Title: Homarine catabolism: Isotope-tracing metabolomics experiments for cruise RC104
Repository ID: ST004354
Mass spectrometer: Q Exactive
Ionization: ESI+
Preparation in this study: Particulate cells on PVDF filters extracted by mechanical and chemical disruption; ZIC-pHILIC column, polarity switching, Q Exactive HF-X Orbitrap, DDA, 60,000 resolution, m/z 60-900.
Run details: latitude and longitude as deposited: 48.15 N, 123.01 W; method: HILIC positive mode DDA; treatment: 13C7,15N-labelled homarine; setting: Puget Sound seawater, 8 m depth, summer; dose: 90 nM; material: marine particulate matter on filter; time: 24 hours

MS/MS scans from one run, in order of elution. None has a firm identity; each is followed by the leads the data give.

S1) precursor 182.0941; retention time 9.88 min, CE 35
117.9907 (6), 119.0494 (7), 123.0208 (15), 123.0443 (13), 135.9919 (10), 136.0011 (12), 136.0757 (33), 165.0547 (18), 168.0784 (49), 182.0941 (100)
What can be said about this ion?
Losses from the precursor: C3H9N to 123.0208. Low-mass fragments fit 136.0757 C8H10NO+, 123.0443 C7H7O2+. The spectrum may be mixed.

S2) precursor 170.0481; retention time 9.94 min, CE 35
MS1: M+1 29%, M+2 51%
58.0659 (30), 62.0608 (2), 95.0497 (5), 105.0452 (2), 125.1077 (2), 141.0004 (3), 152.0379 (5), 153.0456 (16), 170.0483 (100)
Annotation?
Losses from the precursor: H2O to 152.0379. Low-mass fragments fit 105.0452 C6H5N2+, 95.0497 C6H7O+.

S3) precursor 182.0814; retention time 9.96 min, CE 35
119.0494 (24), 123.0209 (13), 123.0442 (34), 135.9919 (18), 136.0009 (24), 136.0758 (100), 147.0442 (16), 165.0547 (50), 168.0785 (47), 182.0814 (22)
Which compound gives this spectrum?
Losses from the precursor: NH3 to 165.0547, CH2O2 to 136.0758. Likely Tyrosine, NC(Cc1ccc(O)cc1)C(=O)O (C9H11NO3, [M+H]+). Estimated probability 0.85. The spectrum may be mixed.
Possible structures for C9H11NO3 [M+H]+ (probability): Tyrosine, NC(Cc1ccc(O)cc1)C(=O)O (85%); other (15%)

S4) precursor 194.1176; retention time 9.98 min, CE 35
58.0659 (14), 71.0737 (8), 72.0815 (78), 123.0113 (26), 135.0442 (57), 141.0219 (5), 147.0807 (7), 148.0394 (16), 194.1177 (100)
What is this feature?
Losses from the precursor: C3H9N to 135.0442. Fragments: 135.0442 C8H7O2+, 72.0815 C4H10N+, 58.0659 C3H8N+. C11H16NO2+; most likely C11H15NO2 as [M+H]+. No structure assigned. Estimated probability 0.80. The spectrum may be mixed.
Possible structures for C11H15NO2 [M+H]+ (probability): 3,4-Methylenedioxy-N-methylamphetamine (MDMA), CNC(C)Cc1ccc2c(c1)OCO2 (5%); 1,3-Benzodioxolylbutanamine, CCC(N)Cc1ccc2c(c1)OCO2 (5%); other (90%)

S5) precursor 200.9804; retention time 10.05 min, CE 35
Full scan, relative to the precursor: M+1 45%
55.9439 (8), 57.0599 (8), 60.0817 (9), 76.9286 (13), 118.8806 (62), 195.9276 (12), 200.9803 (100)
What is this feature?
Reads as inorganic or metal-containing ion. Estimated probability 0.65.

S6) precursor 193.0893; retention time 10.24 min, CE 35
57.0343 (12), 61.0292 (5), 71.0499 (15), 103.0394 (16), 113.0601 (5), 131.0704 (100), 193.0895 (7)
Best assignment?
Peaks explained: 131.0704 C6H11O3+, 113.0601 C6H9O2+, 103.0394 C4H7O3+, 71.0499 C4H7O+, 61.0292 C2H5O2+, 57.0343 C3H5O+. C8H17O3S+; most likely C8H17O3S as [M]+. No structure assigned. Estimated probability 0.87.
Possible structures for C8H17O3S [M]+ (probability): COC(=O)CC(O)CC[S+](C)C (in silico) (19%); other (81%)

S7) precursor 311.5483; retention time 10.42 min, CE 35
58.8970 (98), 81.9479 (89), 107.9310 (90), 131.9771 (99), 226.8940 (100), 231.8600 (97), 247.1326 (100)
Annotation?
Reads as inorganic or metal-containing ion. Estimated probability 0.65.

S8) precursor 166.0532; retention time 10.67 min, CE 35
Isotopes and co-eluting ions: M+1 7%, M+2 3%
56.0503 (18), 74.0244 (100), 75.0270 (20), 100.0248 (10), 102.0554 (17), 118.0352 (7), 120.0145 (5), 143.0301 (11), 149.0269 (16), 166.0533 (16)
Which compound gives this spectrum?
Losses from the precursor: NH3 to 149.0269. Fragments: 149.0269 C5H9O3S+, 102.0554 C4H8NO2+, 74.0244 C2H4NO2+, 56.0503 C3H6N+. Likely Methionine sulfoxide, C[S+]([O-])CCC(N)C(=O)O (C5H11NO3S, [M+H]+). Estimated probability 0.83.
Possible structures for C5H11NO3S [M+H]+ (probability): Methionine sulfoxide, C[S+]([O-])CCC(N)C(=O)O (83%); other (17%)

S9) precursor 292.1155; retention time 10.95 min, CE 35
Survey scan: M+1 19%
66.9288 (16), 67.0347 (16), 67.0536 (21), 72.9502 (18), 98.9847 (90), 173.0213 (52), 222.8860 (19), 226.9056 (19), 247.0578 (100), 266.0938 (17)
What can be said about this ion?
Losses from the precursor: C2H7N to 247.0578. Tentative formulas, best first: C8H23NO8P+ (score 0.74, explains 44%); C13H19NNaO5+ (score 0.08, explains 44%). Assuming C8H23NO8P+: fragment formulas: 247.0578 C6H16O8P+, 173.0213 C3H10O6P+, 98.9847 H4O4P+.

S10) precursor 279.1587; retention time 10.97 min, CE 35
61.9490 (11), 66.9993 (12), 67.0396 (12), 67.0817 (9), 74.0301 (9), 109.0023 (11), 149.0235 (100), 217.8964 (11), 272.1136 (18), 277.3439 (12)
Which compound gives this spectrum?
Ion formula C16H23O4+; adduct and structure open. This scan alone may not settle the call. Estimated probability 0.90.
Possible structures for C16H22O4 [M+H]+ (probability): Octyl hydrogen phthalate, CCCCCCCCOC(=O)c1ccccc1C(=O)O (23%); Diisobutyl phthalate, CC(C)COC(=O)c1ccccc1C(=O)OCC(C)C (5%); Dibutyl phthalate, CCCCOC(=O)c1ccccc1C(=O)OCCCC (4%); other (68%)

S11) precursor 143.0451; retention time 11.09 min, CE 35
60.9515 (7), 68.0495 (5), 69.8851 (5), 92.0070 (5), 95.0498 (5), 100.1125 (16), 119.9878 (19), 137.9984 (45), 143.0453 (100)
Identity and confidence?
Low-mass fragments fit 68.0495 C4H6N+. The spectrum may be mixed.

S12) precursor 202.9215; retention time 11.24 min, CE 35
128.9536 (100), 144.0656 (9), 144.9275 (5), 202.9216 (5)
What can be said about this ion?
Reads as inorganic or metal-containing ion. Estimated probability 0.80.

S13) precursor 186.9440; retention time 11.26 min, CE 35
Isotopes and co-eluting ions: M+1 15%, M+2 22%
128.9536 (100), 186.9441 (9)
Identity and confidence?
Reads as inorganic or metal-containing ion. Estimated probability 0.80.

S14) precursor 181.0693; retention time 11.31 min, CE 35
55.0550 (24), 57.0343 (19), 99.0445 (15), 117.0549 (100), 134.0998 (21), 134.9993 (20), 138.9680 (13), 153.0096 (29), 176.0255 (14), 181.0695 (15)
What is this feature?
Low-mass fragments fit 117.0549 C5H9O3+. The spectrum may be mixed.

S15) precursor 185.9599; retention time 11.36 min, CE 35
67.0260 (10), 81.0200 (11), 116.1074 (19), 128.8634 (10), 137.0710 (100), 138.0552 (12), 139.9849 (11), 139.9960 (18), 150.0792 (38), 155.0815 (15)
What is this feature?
Unassigned. The spectrum may be mixed.
